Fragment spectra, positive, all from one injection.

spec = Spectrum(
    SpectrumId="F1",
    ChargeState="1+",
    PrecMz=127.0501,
    ms2=[(55.019, 1, "C3H3O+ (loss of C2H4N2O)"), (71.050, 2, "C4H7O+ (loss of CN2O)"), (81.034, 4), (81.070, 3), (82.066, 4), (84.045, 8, "C4H6NO+ (loss of HNCO)"), (84.081, 1), (85.029, 1, "C4H5O2+ (loss of CH2N2)"), (99.044, 1), (108.045, 5), (109.029, 13), (109.040, 4, "C5H5N2O+ (loss of H2O)"), (110.024, 18, "C5H4NO2+ (loss of NH3)"), (127.050, 100, "precursor")]
)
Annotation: Likely Thymine, Cc1cnc(O)nc1O (C5H6N2O2, [M+H]+). Class: Diazines. Estimated probability 0.86. Elutes at 5.7 min.
Possible structures for C5H6N2O2 [M+H]+ (probability): Thymine, Cc1cnc(O)nc1O 0.86; something else 0.14

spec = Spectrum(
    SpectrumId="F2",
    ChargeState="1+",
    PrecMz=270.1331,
    ms2=[(70.066, 10, "C4H8N+"), (81.070, 10, "C6H9+"), (84.081, 13, "C5H10N+"), (86.097, 12, "C5H12N+"), (95.086, 10, "C7H11+"), (122.024, 21, "C6H4NO2+"), (125.071, 16), (140.034, 9, "C6H6NO3+"), (153.065, 12), (206.118, 12, "C12H16NO2+ (loss of CH2O2 + H2O)"), (224.128, 100, "C12H18NO3+ (loss of CH2O2)"), (253.118, 16), (254.066, 10), (270.132, 48, "precursor")]
)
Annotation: [M+H]+ of C13H19NO5; probably O=C(O)C(Cc1ccccc1)NCC(O)C(O)CO or a near isomer. Estimated probability 0.73. Elutes at 5.7 min.
Possible structures for C13H19NO5 [M+H]+ (probability): O=C(O)C(Cc1ccccc1)NCC(O)C(O)CO 0.44; CC(C)C(NCC(O)c1ccc(O)c(O)c1)C(=O)O (in silico) 0.04; something else 0.52

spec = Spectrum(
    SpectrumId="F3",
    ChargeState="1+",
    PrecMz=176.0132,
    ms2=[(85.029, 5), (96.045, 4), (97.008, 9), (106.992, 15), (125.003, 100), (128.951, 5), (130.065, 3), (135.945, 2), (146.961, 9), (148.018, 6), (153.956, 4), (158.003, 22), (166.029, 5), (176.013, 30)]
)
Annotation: Precursor loses H2O to 158.003. Fragments with one fitting formula: 85.029 C4H5O2+. No confident formula. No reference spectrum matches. Elutes at 5.7 min.

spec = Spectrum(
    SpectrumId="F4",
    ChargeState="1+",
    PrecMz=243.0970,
    ms2=[(84.081, 12, "C5H10N+"), (86.097, 9, "C5H12N+"), (99.044, 20, "C5H7O2+"), (100.076, 12, "C5H10NO+"), (112.076, 11, "C6H10NO+"), (113.060, 12, "C6H9O2+"), (117.055, 36, "C5H9O3+"), (127.050, 100, "C5H7N2O2+"), (179.117, 12), (197.128, 46), (207.113, 16), (208.096, 43), (225.123, 19), (226.107, 19)]
)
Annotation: Tentatively Thymidine, Cc1cn(C2CC(O)C(CO)O2)c(=O)[nH]c1=O (C10H14N2O5, [M+H]+). Estimated probability 0.61. Elutes at 5.7 min.
Possible structures for C10H14N2O5 [M+H]+ (probability): Thymidine, Cc1cn(C2CC(O)C(CO)O2)c(=O)[nH]c1=O 0.61; CC=C1C(=O)NC(=O)N1C1CC(O)C(CO)O1 0.12; Cc1cc([N+](=O)[O-])n(C2CC(O)C(CO)O2)c1 0.03; something else 0.24

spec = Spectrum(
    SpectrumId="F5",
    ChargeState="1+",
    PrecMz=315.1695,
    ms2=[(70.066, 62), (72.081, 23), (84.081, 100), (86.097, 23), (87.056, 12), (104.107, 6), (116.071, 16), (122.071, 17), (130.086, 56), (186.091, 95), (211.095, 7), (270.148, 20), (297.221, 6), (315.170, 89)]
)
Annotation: Precursor loses CH3NO to 270.148. Fragments with one fitting formula: 130.086 C6H12NO2+, 122.071 C6H8N3+, 116.071 C5H10NO2+, 87.056 C3H7N2O+, 86.097 C5H12N+, 84.081 C5H10N+. Commonly read as 86.097 (leucine or isoleucine immonium), 84.081 (lysine or pipecolate immonium), though other structures fit. No confident formula. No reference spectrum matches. Elutes at 5.8 min.

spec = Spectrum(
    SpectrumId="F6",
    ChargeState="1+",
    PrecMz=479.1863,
    ms2=[(84.045, 2), (98.060, 4), (126.055, 25, "C6H8NO2+"), (138.055, 100, "C7H8NO2+"), (144.065, 20, "C6H10NO3+"), (168.065, 47, "C8H10NO3+"), (186.076, 36, "C8H12NO4+"), (204.086, 30, "C8H14NO5+")]
)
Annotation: [M+H-H2O]+ of C19H32N2O13; probably (NAG)(NAM)-None, CC(=O)NC1C(OC2C(CO)OC(O)C(NC(C)=O)C2OC(C)C(=O)O)OC(CO)C(O)C1O or a near isomer. Estimated probability 0.82. Elutes at 5.8 min.
Possible structures (probability): (NAG)(NAM)-None, CC(=O)NC1C(OC2C(CO)OC(O)C(NC(C)=O)C2OC(C)C(=O)O)OC(CO)C(O)C1O as [M+H-H2O]+ 0.24; (NAG)(anNAM)-None, CC(=O)NC1C(OC2C3COC(O3)C(NC(C)=O)C2OC(C)C(=O)O)OC(CO)C(O)C1O as [M+H]+ 0.07; beta-MurNAc-(1->4)-GlcpNAc, CC(=O)NC1C(O)OC(CO)C(OC2OC(CO)C(O)C(OC(C)C(=O)O)C2NC(C)=O)C1O as [M+H-H2O]+ 0.07; CC(=O)NC1C(OC(=O)C(C)OC2C(O)C(CO)OC(O)C2NC(C)=O)OC(CO)C(O)C1O as [M+H-H2O]+ 0.03; something else 0.59

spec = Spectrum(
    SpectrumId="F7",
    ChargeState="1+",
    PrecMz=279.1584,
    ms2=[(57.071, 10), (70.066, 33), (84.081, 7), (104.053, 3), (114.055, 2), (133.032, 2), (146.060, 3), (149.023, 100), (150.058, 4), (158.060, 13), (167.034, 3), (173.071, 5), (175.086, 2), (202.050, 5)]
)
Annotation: Fragments with one fitting formula: 84.081 C5H10N+. No confident formula. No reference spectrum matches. Elutes at 5.8 min.

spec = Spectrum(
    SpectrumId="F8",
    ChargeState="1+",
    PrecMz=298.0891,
    ms2=[(69.070, 9, "C5H9+"), (70.066, 15, "C4H8N+"), (71.086, 9, "C5H11+"), (83.086, 12, "C6H11+"), (84.081, 10, "C5H10N+"), (95.086, 12, "C7H11+"), (97.101, 9, "C7H13+"), (100.076, 53, "C5H10NO+"), (113.021, 9, "C3H6NaO3+"), (135.117, 10), (146.096, 12, "C10H12N+"), (208.058, 19, "C8H11NNaO4+ (loss of C3H6O3)"), (226.068, 57, "C8H13NNaO5+ (loss of C3H4O2)"), (298.089, 100, "precursor")]
)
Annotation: Tentative composition C11H17NNaO7+. This spectrum alone may not be enough to confirm it. Estimated probability 0.68. Elutes at 5.8 min.
Possible structures for C11H17NO7 [M+Na]+ (probability): CC(O)=NC1C2OCC(O2)C(O)C1OC(C)C(=O)O 0.30; CC(=O)NC1C2COC(O2)C(O)C1OC(C)C(=O)O 0.03; something else 0.67

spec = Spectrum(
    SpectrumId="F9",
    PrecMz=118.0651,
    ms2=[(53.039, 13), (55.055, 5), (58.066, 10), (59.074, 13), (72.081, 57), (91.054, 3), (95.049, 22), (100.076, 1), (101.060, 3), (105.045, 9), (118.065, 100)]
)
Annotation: Composition C8H8N+; not identified further. Elutes at 5.8 min.

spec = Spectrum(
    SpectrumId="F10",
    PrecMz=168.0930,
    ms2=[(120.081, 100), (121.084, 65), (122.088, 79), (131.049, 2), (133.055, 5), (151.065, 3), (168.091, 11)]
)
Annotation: Precursor loses CH2O2 to 122.088. No confident formula. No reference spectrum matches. Elutes at 5.8 min.

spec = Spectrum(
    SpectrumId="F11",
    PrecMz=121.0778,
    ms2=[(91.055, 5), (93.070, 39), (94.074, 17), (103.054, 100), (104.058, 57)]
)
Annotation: Fragments with one fitting formula: 93.070 C7H9+. No confident formula. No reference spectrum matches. Elutes at 5.8 min.

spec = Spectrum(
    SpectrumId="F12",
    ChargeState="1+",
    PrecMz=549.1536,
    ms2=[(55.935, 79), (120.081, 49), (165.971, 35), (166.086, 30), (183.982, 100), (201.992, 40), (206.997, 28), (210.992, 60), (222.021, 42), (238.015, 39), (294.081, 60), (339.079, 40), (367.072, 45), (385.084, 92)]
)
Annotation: Fragments with one fitting formula: 120.081 C8H10N+. Commonly read as 120.081 (phenylalanine immonium), though other structures fit. No confident formula. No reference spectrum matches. Elutes at 5.8 min.

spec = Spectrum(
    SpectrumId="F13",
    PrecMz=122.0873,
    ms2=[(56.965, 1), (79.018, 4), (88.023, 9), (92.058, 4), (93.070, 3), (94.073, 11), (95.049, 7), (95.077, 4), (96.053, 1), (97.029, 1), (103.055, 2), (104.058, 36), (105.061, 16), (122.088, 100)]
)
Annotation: No confident formula. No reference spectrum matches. Elutes at 5.8 min.

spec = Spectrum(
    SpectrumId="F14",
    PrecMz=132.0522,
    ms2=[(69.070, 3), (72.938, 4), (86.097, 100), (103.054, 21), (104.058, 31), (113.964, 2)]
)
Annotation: Precursor loses CO to 104.058. No confident formula. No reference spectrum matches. Elutes at 5.8 min.

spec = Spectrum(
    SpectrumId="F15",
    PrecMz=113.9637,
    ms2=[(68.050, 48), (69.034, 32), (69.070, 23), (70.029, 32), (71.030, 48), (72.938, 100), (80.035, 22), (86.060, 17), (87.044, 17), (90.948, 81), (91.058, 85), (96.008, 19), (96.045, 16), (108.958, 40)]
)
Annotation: No confident formula. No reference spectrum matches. Elutes at 5.9 min.

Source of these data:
Organism or sample type: Mus musculus
Sample metadata: treatment: high-fat diet
Title: The effect of Hyperoside in High-fat Fed mus on Metabolism
